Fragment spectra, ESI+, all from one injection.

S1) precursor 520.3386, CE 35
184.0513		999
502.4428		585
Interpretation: Tentatively the lipid LPC 18:2 (C26H50NO7P, [M+H]+). This scan alone may not settle the call. Estimated probability 0.66. It comes off at 4906 s.

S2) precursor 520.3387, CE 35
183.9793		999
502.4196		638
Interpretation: Tentative composition C26H51NO7P+. This scan alone may not settle the call. Estimated probability 0.80. It comes off at 4907 s.

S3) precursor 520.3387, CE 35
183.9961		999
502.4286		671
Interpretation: Tentative composition C26H51NO7P+. This scan alone may not settle the call. It comes off at 4909 s.

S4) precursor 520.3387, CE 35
184.0397		999 [C11H6NO2+]
502.4108		666
Interpretation: Tentative composition C26H51NO7P+. This scan alone may not settle the call. Estimated probability 0.80. It comes off at 4910 s.

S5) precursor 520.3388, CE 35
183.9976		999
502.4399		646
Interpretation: Tentative composition C26H51NO7P+. This scan alone may not settle the call. Much of the strong signal is not assigned to this ion. It comes off at 4912 s.

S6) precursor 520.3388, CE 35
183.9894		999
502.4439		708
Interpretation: Tentative composition C26H51NO7P+. This scan alone may not settle the call. It comes off at 4915 s.

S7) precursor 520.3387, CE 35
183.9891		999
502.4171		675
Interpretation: Tentative composition C26H51NO7P+. This scan alone may not settle the call. It comes off at 4918 s.

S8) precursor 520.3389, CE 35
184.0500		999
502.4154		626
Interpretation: Tentative composition C26H51NO7P+. This scan alone may not settle the call. Estimated probability 0.71. It comes off at 4919 s.

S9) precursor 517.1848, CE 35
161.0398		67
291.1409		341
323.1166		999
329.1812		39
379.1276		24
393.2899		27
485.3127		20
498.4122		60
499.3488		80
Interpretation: Formula: undetermined. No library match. It comes off at 4921 s.

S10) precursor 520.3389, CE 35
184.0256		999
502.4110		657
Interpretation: Tentative composition C26H51NO7P+. This scan alone may not settle the call. It comes off at 4926 s.

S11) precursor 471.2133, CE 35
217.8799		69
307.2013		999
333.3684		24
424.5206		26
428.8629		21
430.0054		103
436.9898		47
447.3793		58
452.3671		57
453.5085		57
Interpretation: Tentative composition C25H36KO6+. Another ion of the same compound would help confirm this. It comes off at 4944 s.

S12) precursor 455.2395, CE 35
291.1929		999 [C16H28NaO3+]
Interpretation: Tentative composition C25H36NaO6+. Another ion of the same compound would help confirm this. Estimated probability 0.78. It comes off at 4950 s.

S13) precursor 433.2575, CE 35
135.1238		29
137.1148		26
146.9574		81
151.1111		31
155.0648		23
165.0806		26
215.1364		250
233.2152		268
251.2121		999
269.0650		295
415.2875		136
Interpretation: Tentative composition C25H37O6+. This scan alone may not settle the call. Much of the strong signal is not assigned to this ion. It comes off at 4958 s.

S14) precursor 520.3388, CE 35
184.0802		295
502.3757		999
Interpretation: Tentative composition C26H51NO7P+. This scan alone may not settle the call. Much of the strong signal is not assigned to this ion. It comes off at 4971 s.

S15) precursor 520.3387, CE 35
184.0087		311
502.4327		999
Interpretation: Tentative composition C26H51NO7P+. This scan alone may not settle the call. Much of the strong signal is not assigned to this ion. It comes off at 4972 s.

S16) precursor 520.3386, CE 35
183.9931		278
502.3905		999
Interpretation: Tentative composition C26H51NO7P+. This scan alone may not settle the call. Much of the strong signal is not assigned to this ion. It comes off at 4975 s.

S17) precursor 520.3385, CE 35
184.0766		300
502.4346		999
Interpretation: Tentative composition C26H51NO7P+. Much of the strong signal is not assigned to this ion. It comes off at 4977 s.

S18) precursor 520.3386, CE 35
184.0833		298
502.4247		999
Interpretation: Tentative composition C26H51NO7P+. This scan alone may not settle the call. Much of the strong signal is not assigned to this ion. It comes off at 4979 s.

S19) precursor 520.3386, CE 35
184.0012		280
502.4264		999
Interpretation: Tentative composition C26H51NO7P+. Much of the strong signal is not assigned to this ion. It comes off at 4982 s.

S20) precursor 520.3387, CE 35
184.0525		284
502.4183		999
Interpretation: Tentative composition C26H51NO7P+. This scan alone may not settle the call. Much of the strong signal is not assigned to this ion. It comes off at 4983 s.

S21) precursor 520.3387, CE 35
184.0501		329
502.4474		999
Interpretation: Tentative composition C26H51NO7P+. This scan alone may not settle the call. Much of the strong signal is not assigned to this ion. It comes off at 4985 s.

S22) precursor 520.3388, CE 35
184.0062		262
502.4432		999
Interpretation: Tentative composition C26H51NO7P+. This scan alone may not settle the call. Much of the strong signal is not assigned to this ion. It comes off at 4986 s.

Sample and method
Listed for the study as a whole: Petroselinum crispum, blank sample
MS platform: LTQ-FT (Thermo Fisher Scientific)
This injection: cultivar: Paramount; tissue: shoot; organism: Petroselinum crispum
Data set: LC-MS analysis of parsley
